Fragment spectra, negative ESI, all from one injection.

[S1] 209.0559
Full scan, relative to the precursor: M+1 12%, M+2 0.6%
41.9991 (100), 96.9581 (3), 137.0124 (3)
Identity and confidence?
Tentative composition C9H9N2O4-. Retention time: 0.4 min. CE 30.
Ranked candidates for C8H8N2O2 [M+HCOO]-: 0.11 phthalamide, NC(=O)c1ccccc1C(N)=O | 0.89 other

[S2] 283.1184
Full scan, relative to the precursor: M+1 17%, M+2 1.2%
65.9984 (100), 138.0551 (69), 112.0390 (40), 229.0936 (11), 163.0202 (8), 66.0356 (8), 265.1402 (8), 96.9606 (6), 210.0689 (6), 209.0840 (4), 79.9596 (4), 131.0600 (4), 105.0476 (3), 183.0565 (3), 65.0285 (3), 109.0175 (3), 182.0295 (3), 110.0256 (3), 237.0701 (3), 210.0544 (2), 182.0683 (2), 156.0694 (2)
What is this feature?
Tentative composition C15H15N4O2-. Retention time: 0.4 min. CE 30.

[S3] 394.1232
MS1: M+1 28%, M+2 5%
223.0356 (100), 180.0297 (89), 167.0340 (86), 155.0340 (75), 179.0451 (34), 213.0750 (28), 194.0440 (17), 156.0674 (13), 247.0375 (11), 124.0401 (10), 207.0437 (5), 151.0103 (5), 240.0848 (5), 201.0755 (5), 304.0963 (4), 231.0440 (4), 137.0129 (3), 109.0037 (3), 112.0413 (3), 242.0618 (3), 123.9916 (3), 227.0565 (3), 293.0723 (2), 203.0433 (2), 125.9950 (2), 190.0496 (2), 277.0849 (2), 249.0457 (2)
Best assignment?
Tentative formulas, best first: C17H20N3O8- (100% of fragment height). Retention time: 0.4 min. CE 30.

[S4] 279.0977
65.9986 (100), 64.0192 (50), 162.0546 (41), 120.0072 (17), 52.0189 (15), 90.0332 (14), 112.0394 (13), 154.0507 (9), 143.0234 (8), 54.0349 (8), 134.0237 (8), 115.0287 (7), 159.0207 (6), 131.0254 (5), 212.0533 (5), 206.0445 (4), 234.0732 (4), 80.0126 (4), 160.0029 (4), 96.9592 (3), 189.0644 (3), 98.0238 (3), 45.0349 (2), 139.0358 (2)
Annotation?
Ion C13H15N2O5-, likely [M-H]- of C13H16N2O5; structure open. Retention time: 0.4 min. CE 30.

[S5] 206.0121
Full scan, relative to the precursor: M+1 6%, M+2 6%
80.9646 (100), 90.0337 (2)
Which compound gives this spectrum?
Ion C6H8NO5S-, likely [M-H]- of C6H9NO5S; structure open. This scan alone may not settle the call. Retention time: 0.4 min. CE 30.
Ranked candidates for C6H9NO5S [M-H]-: 0.13 1-ethyl-2,5-dioxopyrrolidine-3-sulfonic acid, CCN1C(=O)CC(S(=O)(=O)O)C1=O | 0.87 other

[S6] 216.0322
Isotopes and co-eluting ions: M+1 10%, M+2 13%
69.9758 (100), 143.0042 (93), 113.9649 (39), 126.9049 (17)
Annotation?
Mass differences fit C6H10O4 to 69.9758. Tentative composition C8H10NO4S-. Retention time: 0.4 min. CE 30.

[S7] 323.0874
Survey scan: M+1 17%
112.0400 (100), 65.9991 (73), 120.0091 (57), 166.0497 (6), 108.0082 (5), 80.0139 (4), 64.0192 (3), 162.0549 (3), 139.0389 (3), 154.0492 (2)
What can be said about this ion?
Mass differences fit C8H13NO5 to 120.0091. Tentative composition C14H15N2O7-. Retention time: 0.4 min. CE 30.

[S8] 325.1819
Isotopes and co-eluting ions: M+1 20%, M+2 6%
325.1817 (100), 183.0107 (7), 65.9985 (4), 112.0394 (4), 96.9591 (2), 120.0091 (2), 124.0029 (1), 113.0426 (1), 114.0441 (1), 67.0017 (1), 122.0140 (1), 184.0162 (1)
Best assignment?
Tentative composition C18H29O3S-. This scan alone may not settle the call. Retention time: 0.4 min. CE 30.

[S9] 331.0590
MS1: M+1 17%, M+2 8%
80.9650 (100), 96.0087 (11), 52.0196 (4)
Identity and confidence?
Tentative composition C12H15N2O7S-. Retention time: 0.4 min. CE 30.

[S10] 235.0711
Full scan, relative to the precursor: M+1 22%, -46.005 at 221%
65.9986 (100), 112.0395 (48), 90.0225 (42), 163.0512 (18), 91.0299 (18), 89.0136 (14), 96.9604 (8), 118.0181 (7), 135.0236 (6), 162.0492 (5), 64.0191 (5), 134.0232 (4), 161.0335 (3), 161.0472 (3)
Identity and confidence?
Mass differences fit C6H10O4 to 89.0136. Tentative composition C11H11N2O4-. Retention time: 0.5 min. CE 30.

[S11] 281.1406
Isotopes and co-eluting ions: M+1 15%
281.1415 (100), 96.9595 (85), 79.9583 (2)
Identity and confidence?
Ion C12H25O5S-, likely [M-H]- of C12H26O5S; structure open. Class: Organic sulfuric acids and derivatives. This scan alone may not settle the call. Retention time: 0.5 min. CE 30.
Ranked candidates for C12H26O5S [M-H]-: 0.11 12-hydroxydodecyl hydrogen sulfate, O=S(=O)(O)OCCCCCCCCCCCCO | 0.06 2-hydroxydodecyl hydrogen sulfate, CCCCCCCCCCC(O)COS(=O)(=O)O | 0.83 other

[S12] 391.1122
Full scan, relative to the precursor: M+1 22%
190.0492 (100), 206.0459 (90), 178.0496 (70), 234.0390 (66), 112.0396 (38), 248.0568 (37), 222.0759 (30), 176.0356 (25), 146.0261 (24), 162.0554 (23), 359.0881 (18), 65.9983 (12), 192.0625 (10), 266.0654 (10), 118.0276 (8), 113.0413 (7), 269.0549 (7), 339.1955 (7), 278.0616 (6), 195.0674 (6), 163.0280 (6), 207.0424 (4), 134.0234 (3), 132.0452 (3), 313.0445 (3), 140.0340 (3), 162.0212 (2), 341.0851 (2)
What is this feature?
Mass differences fit CH4O to 359.0881. Ion C18H19N2O8-, likely [M-H]- of C18H20N2O8; structure open. Retention time: 0.5 min. CE 30.

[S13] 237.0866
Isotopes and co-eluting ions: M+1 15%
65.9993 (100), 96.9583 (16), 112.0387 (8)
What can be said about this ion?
Ion C11H13N2O4-, likely [M-H]- of C11H14N2O4; structure open. This scan alone may not settle the call. Retention time: 0.5 min. CE 30.

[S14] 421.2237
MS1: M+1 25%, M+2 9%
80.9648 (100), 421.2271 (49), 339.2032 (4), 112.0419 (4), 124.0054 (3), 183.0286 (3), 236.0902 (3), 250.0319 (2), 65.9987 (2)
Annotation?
Ion C20H37O7S-, likely [M-H]- of C20H38O7S; structure open. This scan alone may not settle the call. Retention time: 0.5 min. CE 30.
Ranked candidates for C20H38O7S [M-H]-: 0.30 Docusate, CCCCC(CC)COC(=O)CC(C(=O)OCC(CC)CCCC)S(=O)(=O)O | 0.08 CC(COC(=O)CC(C(=O)OCC(C)CC(C)(C)C)S(=O)(=O)O)CC(C)(C)C | 0.07 1,4-dioctoxy-1,4-dioxobutane-2-sulfonic acid, CCCCCCCCOC(=O)CC(C(=O)OCCCCCCCC)S(=O)(=O)O | 0.04 1,4-di(octan-4-yloxy)-1,4-dioxobutane-2-sulfonic acid, CCCCC(CCC)OC(=O)CC(C(=O)OC(CCC)CCCC)S(=O)(=O)O | 0.03 1,4-di(octan-2-yloxy)-1,4-dioxobutane-2-sulfonic acid, CCCCCCC(C)OC(=O)CC(C(=O)OC(C)CCCCCC)S(=O)(=O)O | 0.48 other

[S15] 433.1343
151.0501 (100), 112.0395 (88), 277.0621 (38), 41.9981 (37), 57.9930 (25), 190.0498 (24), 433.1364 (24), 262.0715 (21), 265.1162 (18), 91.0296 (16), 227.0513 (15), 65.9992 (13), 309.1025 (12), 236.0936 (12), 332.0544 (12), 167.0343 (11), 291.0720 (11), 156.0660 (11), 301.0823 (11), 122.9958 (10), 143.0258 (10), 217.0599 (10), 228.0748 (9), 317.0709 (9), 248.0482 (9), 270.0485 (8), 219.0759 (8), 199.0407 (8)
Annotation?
Tentative formulas, best first: C19H21N4O8- (100% of fragment height). Retention time: 0.5 min. CE 30.

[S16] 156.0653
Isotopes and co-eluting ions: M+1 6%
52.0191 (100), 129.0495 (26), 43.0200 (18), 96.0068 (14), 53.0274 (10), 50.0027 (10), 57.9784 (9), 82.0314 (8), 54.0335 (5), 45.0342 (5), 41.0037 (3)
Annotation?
Ion C7H10NO3-, likely [M-H]- of C7H11NO3; structure open. Retention time: 0.5 min. CE 30.
Ranked candidates for C7H11NO3 [M-H]-: 0.15 ethyl 2-cyano-3-methoxypropanoate, CCOC(=O)C(C#N)COC | 0.85 other

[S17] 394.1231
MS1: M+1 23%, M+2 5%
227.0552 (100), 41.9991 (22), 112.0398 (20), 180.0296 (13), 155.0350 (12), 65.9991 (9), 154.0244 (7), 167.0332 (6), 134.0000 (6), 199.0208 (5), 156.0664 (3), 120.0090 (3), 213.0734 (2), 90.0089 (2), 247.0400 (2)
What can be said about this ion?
Tentative formulas, best first: C17H20N3O8- (100% of fragment height). Retention time: 0.5 min. CE 30.

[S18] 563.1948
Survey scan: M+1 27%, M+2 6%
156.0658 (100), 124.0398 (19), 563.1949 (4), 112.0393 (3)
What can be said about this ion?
Tentative formulas, best first: C18H36N4O14P- (100% of fragment height). Retention time: 0.5 min. CE 30.

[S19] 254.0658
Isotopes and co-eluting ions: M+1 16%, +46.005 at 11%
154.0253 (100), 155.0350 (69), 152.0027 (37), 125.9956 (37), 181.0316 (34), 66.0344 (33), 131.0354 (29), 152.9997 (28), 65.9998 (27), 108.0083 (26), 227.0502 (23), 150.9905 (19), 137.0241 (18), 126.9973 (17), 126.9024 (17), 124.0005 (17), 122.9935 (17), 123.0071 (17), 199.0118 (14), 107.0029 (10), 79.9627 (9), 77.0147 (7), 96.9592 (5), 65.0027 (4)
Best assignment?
Mass differences fit C6H10O4 to 108.0083. Tentative composition C11H12NO6-. This scan alone may not settle the call. Retention time: 0.5 min. CE 30.

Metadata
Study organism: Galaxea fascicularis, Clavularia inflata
Acquired on: ABI Sciex 6600 TripleTOF
Preparation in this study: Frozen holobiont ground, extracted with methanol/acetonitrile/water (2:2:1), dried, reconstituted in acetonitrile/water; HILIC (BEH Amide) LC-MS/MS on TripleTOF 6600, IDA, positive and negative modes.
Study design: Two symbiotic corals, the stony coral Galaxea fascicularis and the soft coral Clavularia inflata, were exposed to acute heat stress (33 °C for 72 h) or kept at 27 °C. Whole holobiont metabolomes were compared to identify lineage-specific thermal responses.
Sample metadata: method: HILIC, negative mode; material: whole coral holobiont; treatment: control (27 °C); time: 72 h
Study: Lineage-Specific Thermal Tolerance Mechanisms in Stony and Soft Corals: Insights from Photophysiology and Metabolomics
